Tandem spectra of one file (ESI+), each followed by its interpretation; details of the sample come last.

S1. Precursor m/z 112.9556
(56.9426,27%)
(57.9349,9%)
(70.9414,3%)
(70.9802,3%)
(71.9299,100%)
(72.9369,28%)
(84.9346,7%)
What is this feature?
Likely inorganic or metal-containing ion. Estimated probability 0.80.

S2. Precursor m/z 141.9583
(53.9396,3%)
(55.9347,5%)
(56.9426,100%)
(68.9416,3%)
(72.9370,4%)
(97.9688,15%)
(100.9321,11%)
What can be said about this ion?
Likely inorganic or metal-containing ion. Estimated probability 0.80.

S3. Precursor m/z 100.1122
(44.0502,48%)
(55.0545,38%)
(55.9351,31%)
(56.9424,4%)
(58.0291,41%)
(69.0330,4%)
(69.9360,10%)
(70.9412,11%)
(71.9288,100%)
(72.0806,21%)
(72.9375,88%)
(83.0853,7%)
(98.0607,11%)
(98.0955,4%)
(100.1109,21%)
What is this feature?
C6H14N+; most likely C6H13N as [M+H]+. No structure assigned. Some main peaks are unassigned, so the spectrum may be mixed.

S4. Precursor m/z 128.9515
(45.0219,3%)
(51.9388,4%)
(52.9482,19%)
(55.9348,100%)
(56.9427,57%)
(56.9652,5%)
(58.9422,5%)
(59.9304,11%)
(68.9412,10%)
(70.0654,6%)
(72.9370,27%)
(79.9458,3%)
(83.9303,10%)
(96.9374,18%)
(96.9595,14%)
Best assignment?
Likely inorganic or metal-containing ion. Estimated probability 0.80.

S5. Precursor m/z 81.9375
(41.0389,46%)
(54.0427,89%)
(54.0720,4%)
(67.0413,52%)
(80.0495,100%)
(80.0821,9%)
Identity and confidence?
No confident match or formula.

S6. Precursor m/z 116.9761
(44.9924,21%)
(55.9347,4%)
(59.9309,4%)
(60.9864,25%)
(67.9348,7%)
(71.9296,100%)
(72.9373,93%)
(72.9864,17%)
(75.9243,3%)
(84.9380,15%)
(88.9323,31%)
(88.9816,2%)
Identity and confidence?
Likely inorganic or metal-containing ion. Estimated probability 0.80.

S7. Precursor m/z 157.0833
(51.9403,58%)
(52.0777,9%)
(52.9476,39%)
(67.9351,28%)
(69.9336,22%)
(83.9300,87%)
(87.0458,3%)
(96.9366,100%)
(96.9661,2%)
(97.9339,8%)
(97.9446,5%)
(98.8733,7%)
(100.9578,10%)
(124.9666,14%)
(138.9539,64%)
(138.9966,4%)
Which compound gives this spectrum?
Likely inorganic or metal-containing ion. Estimated probability 0.80.

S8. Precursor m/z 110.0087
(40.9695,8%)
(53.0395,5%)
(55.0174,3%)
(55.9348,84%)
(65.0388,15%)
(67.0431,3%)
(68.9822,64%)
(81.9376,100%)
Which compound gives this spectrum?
Likely inorganic or metal-containing ion. Estimated probability 0.80.

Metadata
Species: Homo sapiens
Acquired on: 6545 Q-TOF LC/MS
Study: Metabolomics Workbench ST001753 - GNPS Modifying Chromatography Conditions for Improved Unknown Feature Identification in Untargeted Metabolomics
Keywords: GNPS
MassIVE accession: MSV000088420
